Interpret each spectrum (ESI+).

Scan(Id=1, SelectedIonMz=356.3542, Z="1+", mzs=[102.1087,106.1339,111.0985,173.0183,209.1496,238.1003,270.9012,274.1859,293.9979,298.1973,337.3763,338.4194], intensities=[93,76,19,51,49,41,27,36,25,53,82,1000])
Composition C22H46NO2+; not identified further. Some main peaks are unassigned, so the spectrum may be mixed. RT = 30.4 min

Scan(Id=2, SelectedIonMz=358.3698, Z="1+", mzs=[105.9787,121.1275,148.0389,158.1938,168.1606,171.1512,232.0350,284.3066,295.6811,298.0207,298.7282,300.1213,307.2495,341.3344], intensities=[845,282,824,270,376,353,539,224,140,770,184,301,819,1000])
Best ion formula, uncertain: C22H48NO2+. RT = 30.4 min

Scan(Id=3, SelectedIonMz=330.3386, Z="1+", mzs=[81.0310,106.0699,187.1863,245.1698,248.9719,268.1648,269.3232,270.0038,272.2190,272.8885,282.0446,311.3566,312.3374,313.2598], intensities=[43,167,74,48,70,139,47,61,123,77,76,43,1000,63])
Best ion formula, uncertain: C20H44NO2+. Some main peaks are unassigned, so the spectrum may be mixed. RT = 30.5 min

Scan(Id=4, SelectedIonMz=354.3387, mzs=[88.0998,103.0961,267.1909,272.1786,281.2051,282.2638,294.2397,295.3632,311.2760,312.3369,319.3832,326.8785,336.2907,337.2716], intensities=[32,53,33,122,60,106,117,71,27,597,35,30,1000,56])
Composition C22H44NO2+; not identified further. A better scan would help confirm this. Some main peaks are unassigned, so the spectrum may be mixed. RT = 30.5 min

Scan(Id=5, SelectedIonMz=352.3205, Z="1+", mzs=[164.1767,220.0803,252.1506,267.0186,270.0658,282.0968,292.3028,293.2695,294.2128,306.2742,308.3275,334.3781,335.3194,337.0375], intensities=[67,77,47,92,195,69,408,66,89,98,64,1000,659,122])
Best ion formula, uncertain: C20H43NNaO2+. Another ion of the same compound would help confirm this. Some main peaks are unassigned, so the spectrum may be mixed. RT = 30.4 min

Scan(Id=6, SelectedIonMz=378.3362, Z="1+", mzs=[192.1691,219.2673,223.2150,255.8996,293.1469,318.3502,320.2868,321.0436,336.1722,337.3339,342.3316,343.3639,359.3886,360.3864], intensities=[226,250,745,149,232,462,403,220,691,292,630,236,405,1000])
Composition C22H45NNaO2+; not identified further. Another ion of the same compound would help confirm this. Some main peaks are unassigned, so the spectrum may be mixed. RT = 30.4 min

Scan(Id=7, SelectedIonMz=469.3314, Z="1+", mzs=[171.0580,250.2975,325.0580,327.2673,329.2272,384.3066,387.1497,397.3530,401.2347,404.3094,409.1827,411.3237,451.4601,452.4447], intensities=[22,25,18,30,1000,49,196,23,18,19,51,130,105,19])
Best ion formula, uncertain: C28H46NaO4+. A better scan would help confirm this. RT = 30.3 min

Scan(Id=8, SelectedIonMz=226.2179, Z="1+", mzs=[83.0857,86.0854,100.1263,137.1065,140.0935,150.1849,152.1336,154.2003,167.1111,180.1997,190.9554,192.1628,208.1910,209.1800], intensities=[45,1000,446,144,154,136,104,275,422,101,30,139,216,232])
Best ion formula, uncertain: C14H28NO+. A better scan would help confirm this. Some main peaks are unassigned, so the spectrum may be mixed. RT = 30.4 min

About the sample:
Organism: Homo sapiens
Acquired on: LTQ Orbitrap Velos
Strain: HEK293T
Time: 48 h
Material: cells
Treatment: viral protein M plasmid
Title: A global lipid map reveals host dependency factors conserved across SARS-CoV-2 variants
